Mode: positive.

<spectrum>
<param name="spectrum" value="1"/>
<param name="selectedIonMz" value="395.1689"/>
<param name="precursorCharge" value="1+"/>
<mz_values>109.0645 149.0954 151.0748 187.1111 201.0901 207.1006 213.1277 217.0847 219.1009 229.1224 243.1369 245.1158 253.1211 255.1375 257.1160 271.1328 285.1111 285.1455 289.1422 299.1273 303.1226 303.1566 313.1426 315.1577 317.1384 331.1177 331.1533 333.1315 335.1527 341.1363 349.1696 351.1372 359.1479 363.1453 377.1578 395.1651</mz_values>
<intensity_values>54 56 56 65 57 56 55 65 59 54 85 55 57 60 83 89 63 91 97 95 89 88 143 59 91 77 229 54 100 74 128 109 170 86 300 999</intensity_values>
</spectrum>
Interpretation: C20H27O8+; most likely C20H26O8 as [M+H]+. No structure assigned. Observed at 289 s.

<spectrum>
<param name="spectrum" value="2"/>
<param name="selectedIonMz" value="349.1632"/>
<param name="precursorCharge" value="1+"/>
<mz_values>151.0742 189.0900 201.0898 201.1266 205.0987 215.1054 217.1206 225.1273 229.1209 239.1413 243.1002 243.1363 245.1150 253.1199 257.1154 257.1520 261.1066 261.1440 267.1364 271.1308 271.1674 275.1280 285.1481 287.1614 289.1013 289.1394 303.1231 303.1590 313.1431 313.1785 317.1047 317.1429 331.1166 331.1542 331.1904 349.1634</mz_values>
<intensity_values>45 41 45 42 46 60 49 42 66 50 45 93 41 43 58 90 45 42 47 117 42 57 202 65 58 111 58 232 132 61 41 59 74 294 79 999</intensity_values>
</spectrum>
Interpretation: Best ion formula, uncertain: C19H25O6+. May be an in-source fragment. Observed at 320 s.

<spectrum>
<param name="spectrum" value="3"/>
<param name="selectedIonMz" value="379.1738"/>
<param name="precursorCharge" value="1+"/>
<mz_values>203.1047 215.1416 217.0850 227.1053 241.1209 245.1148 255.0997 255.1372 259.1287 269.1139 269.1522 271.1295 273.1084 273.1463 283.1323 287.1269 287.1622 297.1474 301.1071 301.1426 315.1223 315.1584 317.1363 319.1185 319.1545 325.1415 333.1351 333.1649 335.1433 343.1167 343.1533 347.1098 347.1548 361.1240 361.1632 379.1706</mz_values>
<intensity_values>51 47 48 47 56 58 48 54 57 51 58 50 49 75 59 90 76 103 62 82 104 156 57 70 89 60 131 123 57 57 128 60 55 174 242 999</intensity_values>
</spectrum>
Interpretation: C20H27O7+; most likely C20H26O7 as [M+H]+. No structure assigned. Observed at 284 s.

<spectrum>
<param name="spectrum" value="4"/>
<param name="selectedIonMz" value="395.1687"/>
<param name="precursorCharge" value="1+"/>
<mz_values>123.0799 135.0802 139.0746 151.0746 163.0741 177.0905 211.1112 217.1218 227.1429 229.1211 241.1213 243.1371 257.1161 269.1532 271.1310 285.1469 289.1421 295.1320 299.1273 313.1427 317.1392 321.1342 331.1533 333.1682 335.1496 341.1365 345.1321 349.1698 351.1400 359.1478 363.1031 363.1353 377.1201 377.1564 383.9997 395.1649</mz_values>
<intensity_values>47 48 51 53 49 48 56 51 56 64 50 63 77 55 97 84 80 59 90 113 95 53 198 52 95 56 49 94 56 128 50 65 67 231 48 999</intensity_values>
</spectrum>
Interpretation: C20H27O8+; most likely C20H26O8 as [M+H]+. No structure assigned. Observed at 301 s.

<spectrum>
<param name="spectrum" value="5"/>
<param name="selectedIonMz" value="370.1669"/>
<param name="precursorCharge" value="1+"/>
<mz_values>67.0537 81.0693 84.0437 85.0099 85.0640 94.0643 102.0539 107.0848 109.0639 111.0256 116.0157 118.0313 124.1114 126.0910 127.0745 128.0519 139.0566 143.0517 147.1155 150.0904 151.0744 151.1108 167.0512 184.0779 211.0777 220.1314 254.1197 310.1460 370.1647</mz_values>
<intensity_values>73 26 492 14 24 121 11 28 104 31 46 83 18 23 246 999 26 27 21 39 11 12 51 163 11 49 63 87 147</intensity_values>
<label>"C5H7+" "" "C4H6NO+" "" "" "C6H8N+" "" "" "C7H9O+" "" "C4H6NOS+" "C4H8NOS+" "" "" "C7H11O2+" "C6H10NS+" "" "" "" "" "" "" "C9H11OS+" "C9H14NOS+" "" "C13H18NO2+" "C13H20NO2S+" "" "C18H28NO5S+ (precursor)"</label>
</spectrum>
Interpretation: C18H28NO5S+; most likely C18H27NO5S as [M+H]+. No structure assigned. (p = 0.84). Observed at 318 s.

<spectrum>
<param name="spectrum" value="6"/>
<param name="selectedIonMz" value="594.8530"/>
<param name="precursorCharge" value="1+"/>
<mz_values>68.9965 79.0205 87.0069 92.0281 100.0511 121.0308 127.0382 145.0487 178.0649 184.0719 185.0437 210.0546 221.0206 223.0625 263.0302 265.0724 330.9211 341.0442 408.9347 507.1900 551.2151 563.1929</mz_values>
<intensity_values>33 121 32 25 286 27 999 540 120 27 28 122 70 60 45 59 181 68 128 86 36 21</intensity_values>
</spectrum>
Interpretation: By mass alone: 145.0487 C6H9O4+, 127.0382 C6H7O3+. Formula: undetermined. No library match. Observed at 326 s.

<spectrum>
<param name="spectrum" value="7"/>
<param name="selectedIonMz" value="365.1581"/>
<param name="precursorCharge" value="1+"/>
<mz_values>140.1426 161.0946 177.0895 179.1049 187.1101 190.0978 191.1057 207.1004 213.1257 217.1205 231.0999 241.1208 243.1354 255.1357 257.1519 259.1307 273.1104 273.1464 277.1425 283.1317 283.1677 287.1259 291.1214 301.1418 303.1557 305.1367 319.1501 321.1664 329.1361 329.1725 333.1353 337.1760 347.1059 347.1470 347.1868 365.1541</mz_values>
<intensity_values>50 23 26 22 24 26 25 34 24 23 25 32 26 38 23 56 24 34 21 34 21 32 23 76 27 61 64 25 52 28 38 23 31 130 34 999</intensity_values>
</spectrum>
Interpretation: Losses from the precursor: H2O to 347.1470, 2 H2O to 329.1361, C2H4O2 to 305.1367, CH2O2 + H2O to 301.1418. By mass alone: 161.0946 C11H13O+, 140.1426 C9H18N+. Formula: undetermined. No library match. Observed at 308 s.

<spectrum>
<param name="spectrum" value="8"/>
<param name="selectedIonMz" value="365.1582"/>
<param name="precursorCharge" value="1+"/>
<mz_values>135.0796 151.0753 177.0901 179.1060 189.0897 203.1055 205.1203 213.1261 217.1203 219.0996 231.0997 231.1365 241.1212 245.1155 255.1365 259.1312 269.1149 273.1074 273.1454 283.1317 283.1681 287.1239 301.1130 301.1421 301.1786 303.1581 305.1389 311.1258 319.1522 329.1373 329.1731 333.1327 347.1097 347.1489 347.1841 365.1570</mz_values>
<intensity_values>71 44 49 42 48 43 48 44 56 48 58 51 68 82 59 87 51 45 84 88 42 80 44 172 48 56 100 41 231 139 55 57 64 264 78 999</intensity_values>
<label>"C9H11O+" "" "C11H13O2+" "C11H15O2+" "C12H13O2+" "C13H15O2+" "C13H17O2+" "C15H17O+" "C14H17O2+" "C13H15O3+" "C14H15O3+" "C15H19O2+" "C16H17O2+" "C15H17O3+" "C17H19O2+" "C16H19O3+" "C17H17O3+ (C2H8O4 lost)" "" "" "C18H19O3+ (CH6O4 lost)" "" "" "" "C18H21O4+ (CH2O2 + H2O lost)" "" "" "" "C19H19O4+ (3 H2O lost)" "C18H23O5+ (CH2O2 lost)" "" "" "" "" "" "" "C19H25O7+ (precursor)"</label>
</spectrum>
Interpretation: C19H25O7+; most likely C19H24O7 as [M+H]+. No structure assigned. (p = 0.97). Observed at 299 s.

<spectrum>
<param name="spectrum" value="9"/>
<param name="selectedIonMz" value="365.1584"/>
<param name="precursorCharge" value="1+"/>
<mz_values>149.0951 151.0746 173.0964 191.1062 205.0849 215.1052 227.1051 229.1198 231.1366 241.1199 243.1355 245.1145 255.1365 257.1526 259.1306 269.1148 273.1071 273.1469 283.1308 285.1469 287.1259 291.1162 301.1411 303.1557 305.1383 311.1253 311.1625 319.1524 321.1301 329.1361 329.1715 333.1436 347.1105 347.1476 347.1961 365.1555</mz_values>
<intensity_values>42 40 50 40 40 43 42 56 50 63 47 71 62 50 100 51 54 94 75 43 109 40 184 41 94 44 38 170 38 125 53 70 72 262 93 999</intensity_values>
<label>"C10H13O+" "C9H11O2+" "" "C12H15O2+" "C12H13O3+" "C14H15O2+" "C15H15O2+" "C15H17O2+" "C15H19O2+" "C16H17O2+" "C16H19O2+" "C15H17O3+" "C17H19O2+" "C17H21O2+" "C16H19O3+" "C17H17O3+ (C2H8O4 lost)" "" "C17H21O3+ (C2H4O4 lost)" "C18H19O3+ (CH6O4 lost)" "C18H21O3+ (CH4O4 lost)" "C17H19O4+ (C2H6O3 lost)" "" "C18H21O4+ (CH2O2 + H2O lost)" "" "" "C19H19O4+ (3 H2O lost)" "" "C18H23O5+ (CH2O2 lost)" "C17H21O6+ (C2H4O lost)" "C19H21O5+ (2 H2O lost)" "" "" "" "" "" "C19H25O7+ (precursor)"</label>
</spectrum>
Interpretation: C19H25O7+; most likely C19H24O7 as [M+H]+. No structure assigned. (p = 0.95). Observed at 284 s.

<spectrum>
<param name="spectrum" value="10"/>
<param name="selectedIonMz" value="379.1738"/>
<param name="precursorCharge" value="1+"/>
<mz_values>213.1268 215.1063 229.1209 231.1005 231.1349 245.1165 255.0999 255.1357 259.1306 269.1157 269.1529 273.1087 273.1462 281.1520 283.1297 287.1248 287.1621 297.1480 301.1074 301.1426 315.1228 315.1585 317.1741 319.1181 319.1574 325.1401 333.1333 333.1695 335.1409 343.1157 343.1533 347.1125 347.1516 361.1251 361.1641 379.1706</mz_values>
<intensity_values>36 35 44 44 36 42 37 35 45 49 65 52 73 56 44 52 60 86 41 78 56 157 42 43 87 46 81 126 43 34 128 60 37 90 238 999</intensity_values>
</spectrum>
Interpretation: Composition C20H27O7+; not identified further. This scan alone may not settle the call. Observed at 304 s.

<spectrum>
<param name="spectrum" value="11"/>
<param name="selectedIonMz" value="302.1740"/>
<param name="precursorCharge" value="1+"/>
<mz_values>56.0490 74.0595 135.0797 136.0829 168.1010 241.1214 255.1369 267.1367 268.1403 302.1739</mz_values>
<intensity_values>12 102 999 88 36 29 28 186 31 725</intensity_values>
<label>"" "C3H8NO+" "C9H11O+" "" "" "" "" "C18H19O2+ (H2O + NH3 lost)" "" "C18H24NO3+ (precursor)"</label>
</spectrum>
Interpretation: Tentatively 4-[2-[4-(3-amino-2-hydroxypropoxy)phenyl]propan-2-yl]phenol, CC(C)(c1ccc(O)cc1)c1ccc(OCC(O)CN)cc1 (C18H23NO3, [M+H]+). Class: Benzene and substituted derivatives. (p = 0.60). Observed at 297 s.
Chance of each structure: 4-[2-[4-(3-amino-2-hydroxypropoxy)phenyl]propan-2-yl]phenol, CC(C)(c1ccc(O)cc1)c1ccc(OCC(O)CN)cc1 as [M+H]+: 0.60 | 4-[2-[4-(oxiran-2-ylmethoxy)phenyl]propan-2-yl]phenol, CC(C)(c1ccc(O)cc1)c1ccc(OCC2CO2)cc1 as [M+NH4]+: 0.03 | none of these: 0.37

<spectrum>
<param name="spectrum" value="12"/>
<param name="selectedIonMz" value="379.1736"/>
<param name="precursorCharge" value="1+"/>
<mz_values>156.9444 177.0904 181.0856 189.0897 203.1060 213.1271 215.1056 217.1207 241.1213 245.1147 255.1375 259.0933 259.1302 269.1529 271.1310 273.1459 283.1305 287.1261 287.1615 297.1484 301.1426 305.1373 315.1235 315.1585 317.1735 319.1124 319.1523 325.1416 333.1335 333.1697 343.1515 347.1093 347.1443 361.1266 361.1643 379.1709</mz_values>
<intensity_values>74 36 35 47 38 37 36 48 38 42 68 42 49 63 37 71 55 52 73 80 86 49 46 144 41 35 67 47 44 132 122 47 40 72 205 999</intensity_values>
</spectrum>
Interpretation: C20H27O7+; most likely C20H26O7 as [M+H]+. No structure assigned. Observed at 319 s.

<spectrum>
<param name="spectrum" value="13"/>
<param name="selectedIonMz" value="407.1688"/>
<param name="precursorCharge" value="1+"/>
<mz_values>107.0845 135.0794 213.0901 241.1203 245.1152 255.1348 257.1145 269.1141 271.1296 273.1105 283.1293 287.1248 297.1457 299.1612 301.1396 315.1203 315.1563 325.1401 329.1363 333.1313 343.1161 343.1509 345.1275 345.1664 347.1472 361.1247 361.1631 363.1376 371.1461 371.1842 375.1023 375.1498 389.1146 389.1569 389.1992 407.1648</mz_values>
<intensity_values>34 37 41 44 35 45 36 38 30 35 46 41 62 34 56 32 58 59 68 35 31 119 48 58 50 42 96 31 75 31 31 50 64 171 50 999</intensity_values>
<label>"C8H11+" "C9H11O+" "C14H13O2+" "C16H17O2+" "C15H17O3+" "" "C16H17O3+" "" "" "C16H17O4+" "" "C17H19O4+" "C19H21O3+" "C19H23O3+" "" "C18H19O5+ (C3H8O3 lost)" "C19H23O4+ (C2H4O4 lost)" "" "C19H21O5+ (C2H6O3 lost)" "C18H21O6+ (C3H6O2 lost)" "C19H19O6+ (C2H8O2 lost)" "C20H23O5+ (CH2O2 + H2O lost)" "" "C20H25O5+ (CH2O3 lost)" "C19H23O6+ (C2H4O2 lost)" "C19H21O7+ (C2H6O lost)" "C20H25O6+ (CH2O2 lost)" "" "C21H23O6+ (2 H2O lost)" "" "" "" "" "C21H25O7+ (H2O lost)" "" "C21H27O8+ (precursor)"</label>
</spectrum>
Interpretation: C21H27O8+; most likely C21H26O8 as [M+H]+. No structure assigned. (p = 0.78). Observed at 287 s.

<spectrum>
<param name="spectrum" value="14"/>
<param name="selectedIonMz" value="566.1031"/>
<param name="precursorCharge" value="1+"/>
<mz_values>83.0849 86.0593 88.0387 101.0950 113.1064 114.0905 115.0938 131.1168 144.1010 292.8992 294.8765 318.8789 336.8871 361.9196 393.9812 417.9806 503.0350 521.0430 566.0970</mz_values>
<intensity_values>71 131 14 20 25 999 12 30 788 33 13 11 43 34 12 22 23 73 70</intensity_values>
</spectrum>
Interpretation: By mass alone: 144.1010 C7H14NO2+, 114.0905 C6H12NO+, 86.0593 C4H8NO+, 83.0849 C6H11+. Formula: undetermined. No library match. Observed at 328 s.

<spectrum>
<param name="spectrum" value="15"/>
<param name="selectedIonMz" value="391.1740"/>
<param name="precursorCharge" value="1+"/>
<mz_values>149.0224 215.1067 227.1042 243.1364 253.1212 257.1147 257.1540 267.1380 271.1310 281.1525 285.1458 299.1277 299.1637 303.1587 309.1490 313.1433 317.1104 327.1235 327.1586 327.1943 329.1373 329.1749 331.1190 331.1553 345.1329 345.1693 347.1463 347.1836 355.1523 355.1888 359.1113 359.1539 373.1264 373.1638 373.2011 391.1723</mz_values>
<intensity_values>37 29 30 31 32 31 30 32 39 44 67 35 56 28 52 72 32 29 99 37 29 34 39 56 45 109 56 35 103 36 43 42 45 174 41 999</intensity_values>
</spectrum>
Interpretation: Composition C21H27O7+; not identified further. This scan alone may not settle the call. Observed at 322 s.

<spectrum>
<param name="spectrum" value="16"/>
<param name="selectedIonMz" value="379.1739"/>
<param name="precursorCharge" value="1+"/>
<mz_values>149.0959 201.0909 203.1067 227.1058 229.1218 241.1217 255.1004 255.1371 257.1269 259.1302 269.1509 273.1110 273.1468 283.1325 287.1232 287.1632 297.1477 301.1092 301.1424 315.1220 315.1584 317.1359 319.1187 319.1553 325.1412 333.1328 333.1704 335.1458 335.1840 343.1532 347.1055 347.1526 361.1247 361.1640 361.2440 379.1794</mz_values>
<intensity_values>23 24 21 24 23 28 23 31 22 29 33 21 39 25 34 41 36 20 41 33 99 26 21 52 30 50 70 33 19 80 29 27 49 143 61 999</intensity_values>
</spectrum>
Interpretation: Losses from the precursor: CO2 to 335.1840, 3 H2O to 325.1412. Formula: undetermined. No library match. Observed at 306 s.

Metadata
Source given for the study: environmental samples
MS platform: LTQ Orbitrap Elite
Study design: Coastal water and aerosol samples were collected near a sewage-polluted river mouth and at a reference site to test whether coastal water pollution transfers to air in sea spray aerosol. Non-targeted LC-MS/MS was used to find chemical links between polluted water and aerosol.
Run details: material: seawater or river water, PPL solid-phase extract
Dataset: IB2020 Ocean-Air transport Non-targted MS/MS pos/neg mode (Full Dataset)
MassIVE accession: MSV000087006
